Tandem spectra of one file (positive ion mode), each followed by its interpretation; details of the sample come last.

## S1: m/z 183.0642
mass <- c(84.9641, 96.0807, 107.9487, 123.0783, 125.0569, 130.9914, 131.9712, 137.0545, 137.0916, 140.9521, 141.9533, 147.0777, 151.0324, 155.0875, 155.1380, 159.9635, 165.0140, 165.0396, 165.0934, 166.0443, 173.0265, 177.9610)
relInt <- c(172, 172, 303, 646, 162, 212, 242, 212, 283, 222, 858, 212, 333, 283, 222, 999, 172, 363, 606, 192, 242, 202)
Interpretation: Best ion formula, uncertain: C9H11O4+. A better scan would help confirm this. Eluted at 2.0 min.

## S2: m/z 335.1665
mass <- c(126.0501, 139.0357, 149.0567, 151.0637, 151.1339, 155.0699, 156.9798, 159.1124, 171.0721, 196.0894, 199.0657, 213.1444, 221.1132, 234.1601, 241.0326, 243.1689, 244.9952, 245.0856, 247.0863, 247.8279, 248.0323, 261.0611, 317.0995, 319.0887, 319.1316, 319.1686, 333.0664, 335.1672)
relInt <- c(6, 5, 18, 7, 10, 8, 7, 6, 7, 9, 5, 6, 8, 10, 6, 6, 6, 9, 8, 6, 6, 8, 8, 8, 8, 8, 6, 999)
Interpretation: The ion is C13H28NaO8+. Another ion of the same compound would help confirm this. Eluted at 2.1 min.

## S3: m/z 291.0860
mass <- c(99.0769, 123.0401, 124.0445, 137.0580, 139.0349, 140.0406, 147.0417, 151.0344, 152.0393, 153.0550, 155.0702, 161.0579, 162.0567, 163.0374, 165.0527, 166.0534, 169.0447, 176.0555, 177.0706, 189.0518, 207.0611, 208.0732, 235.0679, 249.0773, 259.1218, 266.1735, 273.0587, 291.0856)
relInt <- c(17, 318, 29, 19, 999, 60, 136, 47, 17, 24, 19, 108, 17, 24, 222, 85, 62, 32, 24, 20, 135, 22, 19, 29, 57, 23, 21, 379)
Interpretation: The ion is C15H15O6+. A better scan would help confirm this. Much of the strong signal is not assigned to this ion. Eluted at 2.1 min.

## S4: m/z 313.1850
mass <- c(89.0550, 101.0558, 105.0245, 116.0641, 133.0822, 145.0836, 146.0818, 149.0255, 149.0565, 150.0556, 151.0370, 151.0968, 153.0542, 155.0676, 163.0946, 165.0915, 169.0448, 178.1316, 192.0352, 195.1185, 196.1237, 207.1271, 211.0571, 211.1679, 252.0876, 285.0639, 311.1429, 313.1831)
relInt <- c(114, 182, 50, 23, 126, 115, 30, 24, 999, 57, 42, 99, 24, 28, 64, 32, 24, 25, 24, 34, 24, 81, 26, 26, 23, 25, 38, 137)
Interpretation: The ion is C13H29O8+. A better scan would help confirm this. Much of the strong signal is not assigned to this ion. Eluted at 2.1 min.

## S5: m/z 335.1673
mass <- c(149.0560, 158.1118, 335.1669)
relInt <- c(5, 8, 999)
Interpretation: The ion is C13H28NaO8+. Another ion of the same compound would help confirm this. Eluted at 2.1 min.

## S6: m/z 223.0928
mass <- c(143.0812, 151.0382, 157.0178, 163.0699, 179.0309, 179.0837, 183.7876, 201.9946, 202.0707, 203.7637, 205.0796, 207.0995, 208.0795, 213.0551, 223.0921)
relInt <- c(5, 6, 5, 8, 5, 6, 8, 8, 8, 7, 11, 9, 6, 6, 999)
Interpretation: The ion is C10H16NaO4+. A better scan would help confirm this. Eluted at 2.1 min.

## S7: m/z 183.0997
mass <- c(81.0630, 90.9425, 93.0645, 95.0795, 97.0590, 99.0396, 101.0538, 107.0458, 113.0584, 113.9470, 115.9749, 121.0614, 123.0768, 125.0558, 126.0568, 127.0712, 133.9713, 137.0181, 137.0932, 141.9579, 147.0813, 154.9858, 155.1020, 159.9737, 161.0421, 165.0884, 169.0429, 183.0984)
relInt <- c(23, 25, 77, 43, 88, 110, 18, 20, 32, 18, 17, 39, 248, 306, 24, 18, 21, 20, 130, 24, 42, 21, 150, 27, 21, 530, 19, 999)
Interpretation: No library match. Formula candidates: C8H16NaO3+ (59% of fragment height). Losses from the precursor: H2O to 165.0884, CH2O2 to 137.0932. Eluted at 2.1 min.

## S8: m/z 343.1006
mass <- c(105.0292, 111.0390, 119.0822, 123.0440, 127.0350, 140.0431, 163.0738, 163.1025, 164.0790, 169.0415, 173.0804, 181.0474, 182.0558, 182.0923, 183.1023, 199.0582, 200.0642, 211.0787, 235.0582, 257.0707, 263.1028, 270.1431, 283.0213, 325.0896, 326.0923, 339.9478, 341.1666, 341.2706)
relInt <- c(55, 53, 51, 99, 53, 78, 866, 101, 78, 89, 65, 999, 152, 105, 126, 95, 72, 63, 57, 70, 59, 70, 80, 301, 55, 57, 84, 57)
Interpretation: Likely formula C15H20O10 ([M+H-H2O]+, ion C15H19O9+). A better scan would help confirm this. Eluted at 2.1 min.
Annotated peaks: 325.0896 C15H17O8+ (H2O lost); 235.0582 C12H11O5+; 211.0787 C7H15O7+; 199.0582 C9H11O5+; 183.1023 C10H15O3+; 181.0474 C9H9O4+; 173.0804 C8H13O4+; 163.0738 C10H11O2+; 123.0440 C7H7O2+
Chance of each structure for C15H20O10 [M+H-H2O]+: COc1cc(C(=O)OCC2OC(O)C(O)C(O)C2O)cc(OC)c1O, p=0.42; Benzoic acid + 1O, 2MeO, O-Hex, COc1cc(C(=O)OC2OC(CO)C(O)C(O)C2O)cc(OC)c1O, p=0.08; COc1cc(C(=O)OC2C(O)OC(CO)C(O)C2O)cc(OC)c1O, p=0.04; COc1cc(C(=O)OCC(O)C(O)C(O)C(O)C=O)cc(OC)c1O (in silico), p=0.03; not listed, p=0.43

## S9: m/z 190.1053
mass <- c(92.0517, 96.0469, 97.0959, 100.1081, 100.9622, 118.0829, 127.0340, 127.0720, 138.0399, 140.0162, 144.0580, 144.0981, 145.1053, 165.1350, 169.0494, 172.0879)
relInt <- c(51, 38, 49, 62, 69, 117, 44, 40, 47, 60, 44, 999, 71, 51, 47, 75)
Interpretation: The ion is C8H16NO4+. A better scan would help confirm this. Eluted at 2.1 min.

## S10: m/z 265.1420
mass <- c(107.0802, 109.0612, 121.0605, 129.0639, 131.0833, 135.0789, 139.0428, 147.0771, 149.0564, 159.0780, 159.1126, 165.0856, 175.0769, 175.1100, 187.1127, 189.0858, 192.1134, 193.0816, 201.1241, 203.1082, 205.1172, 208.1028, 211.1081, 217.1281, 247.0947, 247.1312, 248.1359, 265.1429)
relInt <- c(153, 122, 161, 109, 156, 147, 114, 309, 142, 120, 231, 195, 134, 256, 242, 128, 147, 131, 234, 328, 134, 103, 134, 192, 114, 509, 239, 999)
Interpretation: Likely formula C15H20O4 ([M+H]+, ion C15H21O4+). Eluted at 2.1 min.

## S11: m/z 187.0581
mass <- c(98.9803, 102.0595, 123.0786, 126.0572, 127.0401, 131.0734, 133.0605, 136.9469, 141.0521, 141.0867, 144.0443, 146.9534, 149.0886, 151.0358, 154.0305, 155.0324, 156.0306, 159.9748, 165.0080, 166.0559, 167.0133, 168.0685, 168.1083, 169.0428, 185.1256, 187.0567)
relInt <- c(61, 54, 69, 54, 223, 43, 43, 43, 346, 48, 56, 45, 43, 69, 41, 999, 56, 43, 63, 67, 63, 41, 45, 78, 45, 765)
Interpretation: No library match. Formula: undetermined. Losses from the precursor: CH4O to 155.0324, CH2O2 to 141.0521. Eluted at 2.2 min.

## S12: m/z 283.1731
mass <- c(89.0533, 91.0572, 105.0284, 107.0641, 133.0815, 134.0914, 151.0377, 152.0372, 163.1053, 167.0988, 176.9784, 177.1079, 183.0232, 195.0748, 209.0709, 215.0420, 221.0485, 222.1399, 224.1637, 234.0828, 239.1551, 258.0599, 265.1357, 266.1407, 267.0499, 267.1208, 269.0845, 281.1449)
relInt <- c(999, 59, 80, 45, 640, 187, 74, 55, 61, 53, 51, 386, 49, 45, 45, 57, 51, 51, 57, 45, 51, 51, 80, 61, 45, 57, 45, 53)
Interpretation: The ion is C12H27O7+. A better scan would help confirm this. Much of the strong signal is not assigned to this ion. Eluted at 2.2 min.

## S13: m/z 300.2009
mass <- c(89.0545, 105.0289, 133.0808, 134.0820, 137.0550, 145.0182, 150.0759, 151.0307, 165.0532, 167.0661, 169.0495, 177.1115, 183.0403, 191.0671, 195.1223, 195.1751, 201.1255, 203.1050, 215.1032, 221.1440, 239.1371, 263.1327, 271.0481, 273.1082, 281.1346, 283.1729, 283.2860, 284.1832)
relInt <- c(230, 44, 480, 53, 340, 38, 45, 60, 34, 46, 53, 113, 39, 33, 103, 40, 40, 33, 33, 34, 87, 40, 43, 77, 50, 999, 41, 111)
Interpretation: Best ion formula, uncertain: C12H30NO7+. Another ion of the same compound would help confirm this. Eluted at 2.2 min.

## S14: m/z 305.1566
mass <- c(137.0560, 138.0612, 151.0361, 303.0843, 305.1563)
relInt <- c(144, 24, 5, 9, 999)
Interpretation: [M+Na]+ of C12H26O7; best candidate, uncertain: Hexaethylene glycol, OCCOCCOCCOCCOCCOCCO. Another ion of the same compound would help confirm this. Eluted at 2.2 min.

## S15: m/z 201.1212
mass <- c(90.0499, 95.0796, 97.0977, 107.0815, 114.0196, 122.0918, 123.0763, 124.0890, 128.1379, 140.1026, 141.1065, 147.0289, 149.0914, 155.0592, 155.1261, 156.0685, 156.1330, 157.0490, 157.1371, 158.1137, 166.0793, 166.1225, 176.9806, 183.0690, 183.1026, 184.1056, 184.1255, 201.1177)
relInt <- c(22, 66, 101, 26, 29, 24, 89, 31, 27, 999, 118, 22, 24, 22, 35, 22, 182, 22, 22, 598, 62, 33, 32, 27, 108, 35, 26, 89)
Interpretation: The ion is C9H17N2O3+. A better scan would help confirm this. Much of the strong signal is not assigned to this ion. Eluted at 2.2 min.

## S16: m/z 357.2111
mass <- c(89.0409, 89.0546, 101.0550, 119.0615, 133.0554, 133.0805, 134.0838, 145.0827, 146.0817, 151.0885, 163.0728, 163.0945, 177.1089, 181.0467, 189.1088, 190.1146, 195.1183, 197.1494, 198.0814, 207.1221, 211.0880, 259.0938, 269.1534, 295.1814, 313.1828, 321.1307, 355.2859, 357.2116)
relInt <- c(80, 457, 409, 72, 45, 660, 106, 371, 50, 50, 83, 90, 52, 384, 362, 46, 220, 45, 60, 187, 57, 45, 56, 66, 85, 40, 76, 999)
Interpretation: Best ion formula, uncertain: C15H33O9+. A better scan would help confirm this. Much of the strong signal is not assigned to this ion. Eluted at 2.2 min.

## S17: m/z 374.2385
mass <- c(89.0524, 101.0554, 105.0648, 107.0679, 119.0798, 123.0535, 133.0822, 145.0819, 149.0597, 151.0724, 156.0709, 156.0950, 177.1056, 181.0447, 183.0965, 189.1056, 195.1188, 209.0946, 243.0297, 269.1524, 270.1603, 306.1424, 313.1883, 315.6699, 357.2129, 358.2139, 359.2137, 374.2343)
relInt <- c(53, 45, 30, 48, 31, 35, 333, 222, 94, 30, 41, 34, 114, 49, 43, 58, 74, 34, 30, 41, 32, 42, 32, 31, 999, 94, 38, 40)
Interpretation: Best ion formula, uncertain: C15H36NO9+. The call may need more than this one scan. Eluted at 2.2 min.
Annotated peaks: 374.2343 precursor; 357.2129 C15H33O9+ (NH3 lost); 149.0597 C9H9O2+

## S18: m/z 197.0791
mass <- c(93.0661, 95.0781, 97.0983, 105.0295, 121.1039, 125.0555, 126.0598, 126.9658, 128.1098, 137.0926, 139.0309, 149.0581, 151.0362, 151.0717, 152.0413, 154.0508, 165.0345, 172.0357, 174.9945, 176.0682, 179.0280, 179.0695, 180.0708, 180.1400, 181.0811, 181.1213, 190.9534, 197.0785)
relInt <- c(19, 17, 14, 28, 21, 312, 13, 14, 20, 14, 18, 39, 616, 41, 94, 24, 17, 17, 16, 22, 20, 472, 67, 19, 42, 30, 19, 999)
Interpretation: The ion is C10H13O4+. A better scan would help confirm this. Eluted at 2.2 min.

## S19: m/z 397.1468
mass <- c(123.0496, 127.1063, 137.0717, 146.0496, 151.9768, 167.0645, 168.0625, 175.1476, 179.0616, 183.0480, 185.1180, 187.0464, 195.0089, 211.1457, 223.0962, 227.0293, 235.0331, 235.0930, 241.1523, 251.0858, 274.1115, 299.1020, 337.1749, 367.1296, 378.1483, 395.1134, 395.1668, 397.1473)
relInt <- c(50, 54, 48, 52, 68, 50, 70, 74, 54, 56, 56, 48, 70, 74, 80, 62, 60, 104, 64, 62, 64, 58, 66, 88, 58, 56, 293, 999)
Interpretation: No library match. Formula: undetermined. Losses from the precursor: C6H10O4 to 251.0858, C6H10O5 to 235.0930. Eluted at 2.3 min.

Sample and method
Sample origin: Homo sapiens
Mass spectrometer: maXis
Sample metadata: clinical group: healthy; material: skin
Project: DrugMetabolism
Keywords: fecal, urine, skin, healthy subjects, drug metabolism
